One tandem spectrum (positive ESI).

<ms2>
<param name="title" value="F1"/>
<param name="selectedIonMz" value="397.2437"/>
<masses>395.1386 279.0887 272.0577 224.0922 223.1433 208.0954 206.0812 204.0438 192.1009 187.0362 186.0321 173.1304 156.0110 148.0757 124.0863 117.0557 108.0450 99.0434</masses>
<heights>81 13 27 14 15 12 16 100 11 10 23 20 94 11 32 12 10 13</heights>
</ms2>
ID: Fragments with one fitting formula: 124.0863 C6H10N3+, 99.0434 C5H7O2+. RT = 160 s

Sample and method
Organism: Mus musculus
Acquired on: impact
Study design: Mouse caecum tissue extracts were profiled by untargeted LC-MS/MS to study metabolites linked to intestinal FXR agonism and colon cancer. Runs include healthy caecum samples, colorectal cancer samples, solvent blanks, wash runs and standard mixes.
Material: caecum tissue
Health: healthy
Method: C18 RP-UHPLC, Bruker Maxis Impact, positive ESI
Extract: methanol-water (1:1)
Study: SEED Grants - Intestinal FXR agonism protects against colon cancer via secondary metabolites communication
Keywords: SEED Grants, Mouse, GNPS, Metabolomics
Repository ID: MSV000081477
